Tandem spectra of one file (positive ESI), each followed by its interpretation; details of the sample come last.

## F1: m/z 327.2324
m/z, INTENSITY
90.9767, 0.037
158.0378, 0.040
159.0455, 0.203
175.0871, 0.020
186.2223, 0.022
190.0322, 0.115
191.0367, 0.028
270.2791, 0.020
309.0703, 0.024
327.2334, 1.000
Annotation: Best ion formula, uncertain: C17H36NaO2S+. This ion alone may not settle the call. RT = 34.5 min

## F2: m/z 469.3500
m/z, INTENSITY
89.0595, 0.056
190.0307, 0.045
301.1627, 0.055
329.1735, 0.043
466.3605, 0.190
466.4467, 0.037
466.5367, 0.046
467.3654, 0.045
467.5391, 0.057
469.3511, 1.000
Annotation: Best ion formula, uncertain: C26H54NaOS2+. This ion alone may not settle the call. RT = 31.9 min

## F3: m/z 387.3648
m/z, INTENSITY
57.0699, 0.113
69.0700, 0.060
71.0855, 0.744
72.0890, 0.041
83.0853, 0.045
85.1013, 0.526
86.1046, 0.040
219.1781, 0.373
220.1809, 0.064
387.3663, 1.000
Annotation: Ion C24H51OS+, likely [M+H]+ of C24H50OS; structure open. RT = 31.0 min.
Candidates for C24H50OS [M+H]+, with the chance of each: 1-dodecylsulfinyldodecane, CCCCCCCCCCCCS(=O)CCCCCCCCCCCC: 0.30; 5-dodecan-5-ylsulfinyldodecane, CCCCCCCC(CCCC)S(=O)C(CCCC)CCCCCCC: 0.06; not listed: 0.64

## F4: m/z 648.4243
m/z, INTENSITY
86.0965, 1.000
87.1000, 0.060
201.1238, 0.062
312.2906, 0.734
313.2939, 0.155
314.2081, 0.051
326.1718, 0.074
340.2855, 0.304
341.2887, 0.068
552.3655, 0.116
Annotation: Low-mass fragments fit 86.0965 C5H12N+. Often a marker: 86.0965 (leucine or isoleucine immonium); isomers are possible. Formula candidates: C32H62N3O8S+ (score 0.35, explains 96%). RT = 31.4 min

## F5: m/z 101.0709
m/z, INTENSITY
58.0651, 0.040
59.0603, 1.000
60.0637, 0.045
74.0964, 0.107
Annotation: Losses from the precursor: C2H2O to 59.0603. Peaks explained: 59.0603 C2H7N2+, 58.0651 C3H8N+. Ion C4H9N2O+, likely [M+H]+ of C4H8N2O; structure open. Likely class: Carboxylic acids and derivatives. RT = 34.2 min.
Candidates for C4H8N2O [M+H]+, with the chance of each: CC(=O)N(C)C=N (in silico): 0.20; not listed: 0.80

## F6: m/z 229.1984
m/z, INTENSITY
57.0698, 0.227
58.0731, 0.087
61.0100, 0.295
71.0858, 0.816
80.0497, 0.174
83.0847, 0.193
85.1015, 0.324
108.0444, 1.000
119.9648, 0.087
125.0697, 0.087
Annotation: Ion formula C14H29S+; adduct and structure open. A better scan would help confirm this. RT = 31.7 min.
Candidates for C14H28S [M+H]+, with the chance of each: 1-ethenylsulfanyldodecane, C=CSCCCCCCCCCCCC: 0.10; not listed: 0.90

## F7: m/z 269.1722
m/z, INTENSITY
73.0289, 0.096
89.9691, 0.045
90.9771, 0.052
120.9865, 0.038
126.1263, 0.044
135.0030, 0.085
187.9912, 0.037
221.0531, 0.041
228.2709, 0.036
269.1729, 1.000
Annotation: Low-mass fragments fit 73.0289 C3H5O2+. RT = 33.7 min

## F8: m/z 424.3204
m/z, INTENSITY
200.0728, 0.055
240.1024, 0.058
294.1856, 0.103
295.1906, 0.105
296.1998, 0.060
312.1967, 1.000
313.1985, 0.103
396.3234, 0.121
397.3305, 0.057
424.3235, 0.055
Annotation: Formula candidates: C28H42NO2+ (score 0.46, explains 40%). RT = 33.8 min

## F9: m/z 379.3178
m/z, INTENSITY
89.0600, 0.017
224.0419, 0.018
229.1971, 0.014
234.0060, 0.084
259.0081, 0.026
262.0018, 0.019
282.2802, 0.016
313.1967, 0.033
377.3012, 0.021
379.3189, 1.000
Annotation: Low-mass fragments fit 89.0600 C4H9O2+. Often a marker: 89.0600 (polyethylene glycol unit); isomers are possible. RT = 33.7 min

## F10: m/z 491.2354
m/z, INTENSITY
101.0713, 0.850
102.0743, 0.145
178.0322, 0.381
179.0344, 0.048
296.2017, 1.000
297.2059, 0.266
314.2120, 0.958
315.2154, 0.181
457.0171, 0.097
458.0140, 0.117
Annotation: Low-mass fragments fit 101.0713 C4H9N2O+. Formula candidates: C23H36N2NaO8+ (score 0.39, explains 73%). RT = 31.2 min

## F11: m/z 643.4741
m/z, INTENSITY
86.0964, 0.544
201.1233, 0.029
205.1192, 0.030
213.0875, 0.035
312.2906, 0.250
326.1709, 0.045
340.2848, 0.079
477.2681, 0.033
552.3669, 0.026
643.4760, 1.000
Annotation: Peaks explained: 340.2848 C20H38NO3+, 312.2906 C19H38NO2+, 86.0964 C5H12N+. Best ion formula, uncertain: C32H63N6O7+. RT = 32.1 min

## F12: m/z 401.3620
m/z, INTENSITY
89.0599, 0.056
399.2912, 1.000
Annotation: Ion formula C24H49O4+; adduct and structure open. Some main peaks are unassigned, so the spectrum may be mixed. RT = 33.7 min

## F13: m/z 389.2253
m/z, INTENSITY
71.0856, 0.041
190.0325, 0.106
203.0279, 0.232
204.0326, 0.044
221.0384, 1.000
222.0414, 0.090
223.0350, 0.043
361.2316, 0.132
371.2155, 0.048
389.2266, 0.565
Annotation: Losses from the precursor: CO to 361.2316. Fragment formulas: 361.2316 C21H33N2OS+, 221.0384 C10H9N2O2S+, 203.0279 C10H7N2OS+. Best ion formula, uncertain: C22H33N2O2S+. RT = 32.3 min

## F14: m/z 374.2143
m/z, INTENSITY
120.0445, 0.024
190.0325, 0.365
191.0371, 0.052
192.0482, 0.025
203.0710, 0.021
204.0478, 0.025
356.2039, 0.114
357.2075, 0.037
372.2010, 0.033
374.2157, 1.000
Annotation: Losses from the precursor: H2O to 356.2039. Formula candidates: C16H33NNaO7+ (score 0.67, explains 85%); C22H32NO2S+ (score 0.31, explains 84%). The first would be C16H33NO7 as [M+Na]+. If C16H33NNaO7+: peaks explained: 356.2039 C16H31NNaO6+, 204.0478 C5H11NNaO6+, 190.0325 C4H9NNaO6+. RT = 32.8 min

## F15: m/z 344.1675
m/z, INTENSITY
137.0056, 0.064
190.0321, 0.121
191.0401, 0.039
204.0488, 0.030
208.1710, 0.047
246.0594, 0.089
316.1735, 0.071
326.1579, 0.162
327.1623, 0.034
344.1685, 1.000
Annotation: Losses from the precursor: H2O to 326.1579, CO to 316.1735. Formula candidates: C14H27NNaO7+ (score 0.65, explains 63%); C20H26NO2S+ (score 0.33, explains 69%). The first would be C14H27NO7 as [M+Na]+. If C14H27NNaO7+: fragment formulas: 326.1579 C14H25NNaO6+, 316.1735 C13H27NNaO6+, 246.0594 C7H13NNaO7+, 190.0321 C4H9NNaO6+. RT = 31.2 min

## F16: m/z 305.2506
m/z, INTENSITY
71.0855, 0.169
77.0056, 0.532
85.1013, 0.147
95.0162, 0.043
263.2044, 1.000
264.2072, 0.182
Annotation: Losses from the precursor: C3H6 to 263.2044. Ion C17H37O2S+, likely [M+H]+ of C17H36O2S; structure open. RT = 34.5 min.
Candidates for C17H36O2S [M+H]+, with the chance of each: CCCCCCCCCCCCS(=O)CCOC(C)C (in silico): 0.16; not listed: 0.84

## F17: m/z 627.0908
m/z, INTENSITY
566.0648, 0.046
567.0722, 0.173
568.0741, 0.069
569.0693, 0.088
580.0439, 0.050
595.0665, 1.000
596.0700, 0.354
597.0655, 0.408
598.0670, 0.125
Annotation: Losses from the precursor: CH4O to 595.0665, C2H4O2 to 567.0722. RT = 32.1 min

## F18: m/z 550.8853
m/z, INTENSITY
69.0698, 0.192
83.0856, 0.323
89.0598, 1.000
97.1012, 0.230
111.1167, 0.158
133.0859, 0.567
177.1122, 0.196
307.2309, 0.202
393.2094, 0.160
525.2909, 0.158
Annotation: Low-mass fragments fit 133.0859 C6H13O3+, 89.0598 C4H9O2+, 83.0856 C6H11+. Often a marker: 133.0859 (polyethylene glycol unit), 89.0598 (polyethylene glycol unit); isomers are possible. RT = 32.6 min

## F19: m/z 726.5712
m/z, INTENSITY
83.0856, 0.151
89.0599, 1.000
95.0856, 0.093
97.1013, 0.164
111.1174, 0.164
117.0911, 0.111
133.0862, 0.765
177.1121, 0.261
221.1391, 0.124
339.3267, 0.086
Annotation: Fragments: 339.3267 C22H43O2+, 117.0911 C6H13O2+, 111.1174 C8H15+, 97.1013 C7H13+, 95.0856 C7H11+, 83.0856 C6H11+. Tentatively CCCCCCCCC=CCCCCCCCCOCCOCCOCCOCCOCCOCCOCCOCCOCCOCCO or a related isomer (C38H76O11, [M+NH4]+). Likely class: Organooxygen compounds. RT = 33.2 min.
Candidates for C38H76O11 [M+NH4]+, with the chance of each: CCCCCCCCC=CCCCCCCCCOCCOCCOCCOCCOCCOCCOCCOCCOCCOCCO: 0.39; not listed: 0.61

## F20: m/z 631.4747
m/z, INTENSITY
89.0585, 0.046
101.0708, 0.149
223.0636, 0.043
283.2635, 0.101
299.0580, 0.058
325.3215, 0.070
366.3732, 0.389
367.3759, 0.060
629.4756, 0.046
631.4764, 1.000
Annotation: Low-mass fragments fit 101.0708 C4H9N2O+. RT = 33.8 min

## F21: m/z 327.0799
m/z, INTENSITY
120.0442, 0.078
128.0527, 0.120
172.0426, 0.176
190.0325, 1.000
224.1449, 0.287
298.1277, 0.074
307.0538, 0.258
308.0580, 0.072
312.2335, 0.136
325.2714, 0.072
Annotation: Formula candidates: C17H15N2O3S+ (score 0.31, explains 56%). RT = 31.2 min

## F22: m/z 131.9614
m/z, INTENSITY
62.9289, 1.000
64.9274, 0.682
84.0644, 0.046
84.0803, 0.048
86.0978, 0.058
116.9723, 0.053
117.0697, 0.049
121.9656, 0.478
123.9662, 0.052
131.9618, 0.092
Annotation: Likely inorganic or metal-containing ion. RT = 34.1 min

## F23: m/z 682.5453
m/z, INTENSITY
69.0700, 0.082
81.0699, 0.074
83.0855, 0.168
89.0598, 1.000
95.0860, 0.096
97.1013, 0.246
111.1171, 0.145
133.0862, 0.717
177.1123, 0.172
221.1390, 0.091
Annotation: Main product ions: 97.1013 C7H13+, 83.0855 C6H11+. Tentatively CCCCCCCCC=CCCCCCCCCOCCOCCOCCOCCOCCOCCOCCOCCOCCO or a related isomer (C36H72O10, [M+NH4]+). RT = 33.3 min.
Candidates for C36H72O10 [M+NH4]+, with the chance of each: CCCCCCCCC=CCCCCCCCCOCCOCCOCCOCCOCCOCCOCCOCCOCCO: 0.58; not listed: 0.42

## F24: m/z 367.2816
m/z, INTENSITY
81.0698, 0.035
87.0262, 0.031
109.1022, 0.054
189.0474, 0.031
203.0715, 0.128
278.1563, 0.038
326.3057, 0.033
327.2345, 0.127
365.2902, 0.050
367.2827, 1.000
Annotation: Low-mass fragments fit 81.0698 C6H9+. RT = 32.2 min

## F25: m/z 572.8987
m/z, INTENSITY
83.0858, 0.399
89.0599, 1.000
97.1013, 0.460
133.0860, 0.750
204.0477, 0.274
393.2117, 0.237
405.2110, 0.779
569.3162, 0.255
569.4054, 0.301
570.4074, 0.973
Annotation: Low-mass fragments fit 133.0860 C6H13O3+, 97.1013 C7H13+, 89.0599 C4H9O2+. Often a marker: 133.0860 (polyethylene glycol unit), 89.0599 (polyethylene glycol unit); isomers are possible. RT = 32.5 min

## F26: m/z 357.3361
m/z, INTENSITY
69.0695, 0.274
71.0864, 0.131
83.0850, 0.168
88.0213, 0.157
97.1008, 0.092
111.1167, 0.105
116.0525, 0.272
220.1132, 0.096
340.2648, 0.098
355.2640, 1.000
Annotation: Peaks explained: 111.1167 C8H15+, 97.1008 C7H13+, 83.0850 C6H11+, 71.0864 C5H11+, 69.0695 C5H9+. Best ion formula, uncertain: C22H45O3+. RT = 33.7 min

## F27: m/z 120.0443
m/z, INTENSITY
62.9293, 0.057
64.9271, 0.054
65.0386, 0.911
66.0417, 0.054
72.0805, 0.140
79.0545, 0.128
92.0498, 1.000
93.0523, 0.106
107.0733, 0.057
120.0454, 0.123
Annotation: Losses from the precursor: CO to 92.0498. [M+H-H2O]+ of C7H7NO2; best candidate, uncertain: 2-Aminobenzoic acid, Nc1ccccc1C(=O)O. The call may need more than this one scan. RT = 31.8 min.
Candidates for C7H7NO2 [M+H-H2O]+, with the chance of each: 2-Aminobenzoic acid, Nc1ccccc1C(=O)O: 0.66; not listed: 0.34

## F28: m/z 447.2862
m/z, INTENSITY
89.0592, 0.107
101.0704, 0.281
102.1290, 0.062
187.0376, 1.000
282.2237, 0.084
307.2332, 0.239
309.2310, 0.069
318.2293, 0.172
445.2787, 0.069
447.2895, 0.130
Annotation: Low-mass fragments fit 101.0704 C4H9N2O+, 89.0592 C4H9O2+. RT = 34.0 min

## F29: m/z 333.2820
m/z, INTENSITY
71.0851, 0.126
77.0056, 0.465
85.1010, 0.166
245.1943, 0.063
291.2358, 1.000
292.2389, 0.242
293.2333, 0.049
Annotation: Losses from the precursor: C3H6 to 291.2358. Low-mass fragments fit 85.1010 C6H13+, 71.0851 C5H11+. RT = 31.4 min

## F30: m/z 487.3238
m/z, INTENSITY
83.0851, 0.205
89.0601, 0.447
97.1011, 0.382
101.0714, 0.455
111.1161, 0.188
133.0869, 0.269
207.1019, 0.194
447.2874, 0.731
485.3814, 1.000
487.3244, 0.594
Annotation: Low-mass fragments fit 101.0714 C4H9N2O+, 97.1011 C7H13+, 89.0601 C4H9O2+. Often a marker: 89.0601 (polyethylene glycol unit); isomers are possible. RT = 32.9 min

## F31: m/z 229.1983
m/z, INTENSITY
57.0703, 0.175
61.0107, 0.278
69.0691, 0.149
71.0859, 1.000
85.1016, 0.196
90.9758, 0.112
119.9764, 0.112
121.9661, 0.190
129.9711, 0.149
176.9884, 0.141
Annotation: Assigned ions: 85.1016 C6H13+, 71.0859 C5H11+, 61.0107 C2H5S+. Best ion formula, uncertain: C14H29S+. RT = 34.0 min

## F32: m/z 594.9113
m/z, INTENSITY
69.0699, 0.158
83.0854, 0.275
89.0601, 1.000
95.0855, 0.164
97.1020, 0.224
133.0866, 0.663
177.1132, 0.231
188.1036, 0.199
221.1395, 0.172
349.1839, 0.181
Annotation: Low-mass fragments fit 133.0866 C6H13O3+, 89.0601 C4H9O2+, 83.0854 C6H11+. Often a marker: 133.0866 (polyethylene glycol unit), 89.0601 (polyethylene glycol unit); isomers are possible. RT = 32.4 min

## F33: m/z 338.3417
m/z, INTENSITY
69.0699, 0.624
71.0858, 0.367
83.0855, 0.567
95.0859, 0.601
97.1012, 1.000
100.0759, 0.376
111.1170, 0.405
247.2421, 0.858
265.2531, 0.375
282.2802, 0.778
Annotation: Losses from the precursor: C4H8 to 282.2802. Ion C22H44NO+, likely [M+H]+ of C22H43NO; structure open. RT = 33.7 min.
Candidates for C22H43NO [M+H]+, with the chance of each: N-tert-butyloctadec-9-enamide, CCCCCCCCC=CCCCCCCCC(=O)NC(C)(C)C: 0.12; not listed: 0.88

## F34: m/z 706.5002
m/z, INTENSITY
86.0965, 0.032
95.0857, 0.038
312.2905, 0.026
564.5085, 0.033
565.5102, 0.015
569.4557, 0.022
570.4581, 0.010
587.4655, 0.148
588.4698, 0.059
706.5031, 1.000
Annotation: Low-mass fragments fit 95.0857 C7H11+, 86.0965 C5H12N+. Often a marker: 86.0965 (leucine or isoleucine immonium); isomers are possible. RT = 32.3 min

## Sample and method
Species: Pseudomonas protegens
MS platform: maXis
Preparation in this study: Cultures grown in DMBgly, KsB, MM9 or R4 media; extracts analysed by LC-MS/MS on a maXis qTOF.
Strain: Pf5
Medium: DMBgly
Project: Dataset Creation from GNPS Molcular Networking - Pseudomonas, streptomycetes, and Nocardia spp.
